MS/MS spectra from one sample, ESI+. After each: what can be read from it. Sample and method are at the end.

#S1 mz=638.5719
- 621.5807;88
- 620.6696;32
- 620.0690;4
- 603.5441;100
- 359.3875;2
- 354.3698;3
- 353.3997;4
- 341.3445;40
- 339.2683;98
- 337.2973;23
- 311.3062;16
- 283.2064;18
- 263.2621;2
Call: Best ion formula, uncertain: C39H76NO5+. It comes off at 23.5 min.

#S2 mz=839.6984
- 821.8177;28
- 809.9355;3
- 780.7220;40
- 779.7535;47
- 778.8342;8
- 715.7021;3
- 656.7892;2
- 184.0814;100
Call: Best ion formula, uncertain: C49H96N2O6P+. A better scan would help confirm this. It comes off at 23.3 min.

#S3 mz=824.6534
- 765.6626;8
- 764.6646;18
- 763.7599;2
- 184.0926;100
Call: Best ion formula, uncertain: C48H91NO7P+. Much of the strong signal is not assigned to this ion. It comes off at 23.0 min.

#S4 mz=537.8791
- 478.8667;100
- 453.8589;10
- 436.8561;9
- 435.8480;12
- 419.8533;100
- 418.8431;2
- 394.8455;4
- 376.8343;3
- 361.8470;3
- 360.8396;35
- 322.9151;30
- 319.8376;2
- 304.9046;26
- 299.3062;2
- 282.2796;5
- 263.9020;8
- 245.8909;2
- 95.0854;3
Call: Likely inorganic or metal-containing ion. Estimated probability 0.80. It comes off at 23.1 min.

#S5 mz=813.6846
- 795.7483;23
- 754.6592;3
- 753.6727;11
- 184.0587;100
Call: Best ion formula, uncertain: C47H94N2O6P+. A better scan would help confirm this. It comes off at 23.6 min.

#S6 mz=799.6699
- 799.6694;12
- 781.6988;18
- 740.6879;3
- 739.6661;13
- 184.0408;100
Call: Composition C46H92N2O6P+; not identified further. A better scan would help confirm this. It comes off at 23.1 min.

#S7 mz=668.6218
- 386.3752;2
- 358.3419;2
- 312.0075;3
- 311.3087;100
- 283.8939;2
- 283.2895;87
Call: Best ion formula, uncertain: C41H82NO5+. A better scan would help confirm this. It comes off at 23.7 min.

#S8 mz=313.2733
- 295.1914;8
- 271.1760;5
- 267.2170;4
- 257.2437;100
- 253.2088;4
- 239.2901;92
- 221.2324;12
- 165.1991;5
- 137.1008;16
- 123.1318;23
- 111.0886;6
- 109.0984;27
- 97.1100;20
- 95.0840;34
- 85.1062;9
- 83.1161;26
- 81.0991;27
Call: Composition C19H37O3+; not identified further. A better scan would help confirm this. It comes off at 23.3 min.

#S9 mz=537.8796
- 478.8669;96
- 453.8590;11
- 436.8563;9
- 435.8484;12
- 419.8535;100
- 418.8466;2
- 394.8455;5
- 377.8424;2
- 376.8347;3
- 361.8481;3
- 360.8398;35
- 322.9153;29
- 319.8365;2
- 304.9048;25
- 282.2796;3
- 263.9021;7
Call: Likely inorganic or metal-containing ion. Estimated probability 0.80. It comes off at 23.7 min.

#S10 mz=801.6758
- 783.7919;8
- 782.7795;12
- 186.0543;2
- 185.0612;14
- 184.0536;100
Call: Best ion formula, uncertain: C46H92N2O6P+. The selected precursor is its M+2 isotope peak. It comes off at 23.0 min.

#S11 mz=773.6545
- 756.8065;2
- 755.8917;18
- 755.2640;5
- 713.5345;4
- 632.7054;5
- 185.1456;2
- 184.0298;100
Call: Composition C44H90N2O6P+; not identified further. A better scan would help confirm this. It comes off at 22.9 min.

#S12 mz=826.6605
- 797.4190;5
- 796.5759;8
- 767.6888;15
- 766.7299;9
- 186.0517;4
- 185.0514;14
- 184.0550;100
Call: Best ion formula, uncertain: C48H91NO7P+. The selected precursor is its M+2 isotope peak. It comes off at 23.0 min.

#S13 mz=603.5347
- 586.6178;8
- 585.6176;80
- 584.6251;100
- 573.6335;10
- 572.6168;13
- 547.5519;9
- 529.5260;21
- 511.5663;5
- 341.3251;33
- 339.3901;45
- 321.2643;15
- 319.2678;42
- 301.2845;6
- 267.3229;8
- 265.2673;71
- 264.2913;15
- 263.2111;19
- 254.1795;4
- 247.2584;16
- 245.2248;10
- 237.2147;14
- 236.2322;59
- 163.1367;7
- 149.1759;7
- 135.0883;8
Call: Best ion formula, uncertain: C39H71O4+. It comes off at 23.5 min.

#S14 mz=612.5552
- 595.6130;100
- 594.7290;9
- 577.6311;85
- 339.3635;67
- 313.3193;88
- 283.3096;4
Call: Composition C37H74NO5+; not identified further. A better scan would help confirm this. Much of the strong signal is not assigned to this ion. It comes off at 23.3 min.

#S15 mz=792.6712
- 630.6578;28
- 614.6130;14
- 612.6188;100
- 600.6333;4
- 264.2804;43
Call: Tentatively the lipid HexCer 42:2;O2 (C48H91NO8, [M+H-H2O]+). Estimated probability 0.64. It comes off at 23.5 min.
Fragment ions: 630.6578 C43H84NO+; 612.6188 C43H80O+•

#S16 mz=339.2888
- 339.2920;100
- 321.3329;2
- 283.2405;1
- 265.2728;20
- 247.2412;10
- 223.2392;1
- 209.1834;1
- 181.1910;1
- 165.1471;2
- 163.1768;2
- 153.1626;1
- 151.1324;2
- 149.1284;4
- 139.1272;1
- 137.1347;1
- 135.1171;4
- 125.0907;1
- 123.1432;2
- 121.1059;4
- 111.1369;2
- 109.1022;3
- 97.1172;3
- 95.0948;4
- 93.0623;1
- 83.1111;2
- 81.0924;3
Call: Fragments with one fitting formula: 135.1171 C10H15+. No confident formula. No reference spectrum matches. It comes off at 23.3 min.

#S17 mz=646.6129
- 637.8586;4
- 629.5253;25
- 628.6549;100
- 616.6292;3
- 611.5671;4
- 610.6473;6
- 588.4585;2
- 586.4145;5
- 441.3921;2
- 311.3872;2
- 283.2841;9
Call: Composition C42H80NO3+; not identified further. A better scan would help confirm this. Much of the strong signal is not assigned to this ion. It comes off at 23.7 min.

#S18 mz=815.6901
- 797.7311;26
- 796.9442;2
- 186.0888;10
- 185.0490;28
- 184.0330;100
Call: Best ion formula, uncertain: C47H94N2O6P+. The selected precursor is its M+2 isotope peak. It comes off at 23.3 min.

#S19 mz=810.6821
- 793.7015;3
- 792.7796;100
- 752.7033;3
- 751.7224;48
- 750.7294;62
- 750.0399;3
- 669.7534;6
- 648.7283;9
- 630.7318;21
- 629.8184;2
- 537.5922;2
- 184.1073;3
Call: Best ion formula, uncertain: C48H92NO8+. A better scan would help confirm this. Much of the strong signal is not assigned to this ion. It comes off at 23.6 min.

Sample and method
Species: Homo sapiens
Instrument: LTQ Velos ETD
Material: blood plasma
Method: LC-MS/MS lipidomics positive mode
Clinical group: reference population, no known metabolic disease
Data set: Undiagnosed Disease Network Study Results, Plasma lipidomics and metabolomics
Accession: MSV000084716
